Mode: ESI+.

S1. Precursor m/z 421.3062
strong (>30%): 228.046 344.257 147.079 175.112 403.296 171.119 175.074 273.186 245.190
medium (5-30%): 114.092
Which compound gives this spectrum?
Tentative composition C24H41N2O4+. Elutes at 5.6 min.
Annotated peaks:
  403.296 C24H39N2O3+ loss of H2O
  344.257 C22H34NO2+ loss of C2H7NO2
  273.186 C18H25O2+
  245.190 C17H25O+
  175.112 C12H15O+
  175.074 C11H11O2+
  147.079 C10H11O+
  114.092 C6H12NO+

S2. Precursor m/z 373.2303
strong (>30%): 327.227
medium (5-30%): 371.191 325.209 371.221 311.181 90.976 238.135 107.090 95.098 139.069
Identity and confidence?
Losses from the precursor: CH2O2 to 327.227. Elutes at 12.4 min.

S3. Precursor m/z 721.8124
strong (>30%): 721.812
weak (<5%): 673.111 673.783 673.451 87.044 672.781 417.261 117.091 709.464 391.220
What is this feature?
By mass alone: 87.044 C4H7O2+. Elutes at 10.2 min.

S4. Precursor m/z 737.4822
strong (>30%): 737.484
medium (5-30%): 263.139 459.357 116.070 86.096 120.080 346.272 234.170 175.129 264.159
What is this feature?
By mass alone: 116.070 C5H10NO2+, 86.096 C5H12N+. Elutes at 7.8 min.

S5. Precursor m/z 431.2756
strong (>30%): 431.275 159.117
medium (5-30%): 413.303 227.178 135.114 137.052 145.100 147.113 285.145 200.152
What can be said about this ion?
Tentative composition C24H40NaO5+. A better scan would help confirm this. Elutes at 5.4 min.

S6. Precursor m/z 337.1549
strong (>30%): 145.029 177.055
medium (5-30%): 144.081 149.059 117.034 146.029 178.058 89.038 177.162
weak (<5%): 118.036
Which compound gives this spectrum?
[M+H]+ of C20H20N2O3, probably COc1cc(C=CC(=O)NCCc2c[nH]c3ccccc23)ccc1O. Elutes at 4.8 min.
Annotated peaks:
  177.055 C10H9O3+ feruloyl acylium
  149.059 C9H9O2+ from *C=Cc1ccc(O)c(OC)c1
  145.029 C9H5O2+
  144.081 C10H10N+ from *CCc1c[nH]c2ccccc12
  117.034 C8H5O+
  89.038 C7H5+
Chance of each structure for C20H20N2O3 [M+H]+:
  COc1cc(C=CC(=O)NCCc2c[nH]c3ccccc23)ccc1O (74%)
  not listed (26%)

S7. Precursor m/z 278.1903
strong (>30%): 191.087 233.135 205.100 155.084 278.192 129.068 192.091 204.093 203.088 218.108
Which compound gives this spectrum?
The ion is C20H24N+. Some main peaks are unassigned, so the spectrum may be mixed. Elutes at 12.8 min.

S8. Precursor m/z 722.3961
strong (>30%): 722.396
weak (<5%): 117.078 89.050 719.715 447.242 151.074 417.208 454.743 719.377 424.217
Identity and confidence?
Tentative composition C34H60NO15+. Elutes at 9.6 min.
Annotated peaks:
  722.396 C34H60NO15+ precursor
  447.242 C18H39O12+
  424.217 C18H34NO10+
  417.208 C20H33O9+
  151.074 C9H11O2+

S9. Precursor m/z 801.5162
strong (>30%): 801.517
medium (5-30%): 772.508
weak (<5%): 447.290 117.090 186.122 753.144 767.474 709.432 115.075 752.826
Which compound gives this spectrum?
Unknown. Elutes at 8.9 min.

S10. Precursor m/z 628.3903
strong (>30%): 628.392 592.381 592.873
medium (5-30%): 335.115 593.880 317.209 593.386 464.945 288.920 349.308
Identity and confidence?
Unassigned. Elutes at 6.9 min.

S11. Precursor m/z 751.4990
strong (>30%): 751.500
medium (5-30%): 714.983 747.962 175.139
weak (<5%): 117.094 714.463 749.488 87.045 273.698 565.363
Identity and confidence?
Tentative composition C42H71O11+. Elutes at 8.3 min.

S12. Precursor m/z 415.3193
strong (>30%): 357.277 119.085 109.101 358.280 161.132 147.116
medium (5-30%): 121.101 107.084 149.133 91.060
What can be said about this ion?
The ion is C27H43O3+. A better scan would help confirm this. Elutes at 6.0 min.
Annotated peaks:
  357.277 C24H37O2+ loss of C3H6O
  161.132 C12H17+
  149.133 C11H17+
  147.116 C11H15+
  121.101 C9H13+
  119.085 C9H11+
  109.101 C8H13+

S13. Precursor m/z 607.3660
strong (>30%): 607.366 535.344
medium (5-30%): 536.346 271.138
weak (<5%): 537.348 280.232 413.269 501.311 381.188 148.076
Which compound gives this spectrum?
Unassigned. Elutes at 5.1 min.

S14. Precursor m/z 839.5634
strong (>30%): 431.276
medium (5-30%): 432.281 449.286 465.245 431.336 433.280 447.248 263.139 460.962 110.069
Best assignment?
Tentative composition C48H80NaO10+. Elutes at 5.3 min.
Annotated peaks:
  447.248 C27H36NaO4+
  431.336 C24H47O6+
  263.139 C17H20NaO+

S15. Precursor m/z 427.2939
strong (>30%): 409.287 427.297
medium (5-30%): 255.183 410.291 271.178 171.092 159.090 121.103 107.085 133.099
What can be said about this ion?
The ion is C26H39N2O3+. A better scan would help confirm this. Elutes at 6.4 min.
Annotated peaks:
  427.297 C26H39N2O3+ precursor
  409.287 C26H37N2O2+ loss of H2O
  171.092 C11H11N2+
  107.085 C8H11+

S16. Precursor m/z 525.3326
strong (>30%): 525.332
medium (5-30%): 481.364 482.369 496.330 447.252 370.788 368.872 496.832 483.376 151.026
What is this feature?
Not annotated. Elutes at 7.3 min.

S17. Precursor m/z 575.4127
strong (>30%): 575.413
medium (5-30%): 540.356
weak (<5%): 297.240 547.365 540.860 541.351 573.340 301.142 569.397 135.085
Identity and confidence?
Unassigned. Elutes at 7.5 min.

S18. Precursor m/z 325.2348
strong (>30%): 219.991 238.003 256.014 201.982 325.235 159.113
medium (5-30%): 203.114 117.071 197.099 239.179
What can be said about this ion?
Unknown. Elutes at 5.6 min.

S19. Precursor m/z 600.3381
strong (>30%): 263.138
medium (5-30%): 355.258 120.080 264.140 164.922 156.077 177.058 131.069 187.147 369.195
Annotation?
Unassigned. Elutes at 4.6 min.

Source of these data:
Organism or sample type: Mus musculus
Acquired on: maXis
Study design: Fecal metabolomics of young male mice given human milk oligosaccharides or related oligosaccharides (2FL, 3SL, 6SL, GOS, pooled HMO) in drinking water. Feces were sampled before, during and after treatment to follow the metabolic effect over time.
Sample metadata: treatment stage: Treatment; time: day of treatment: d2; method: C18 reverse phase, positive ESI LC-MS/MS; treatment: GOS in drinking water; material: feces
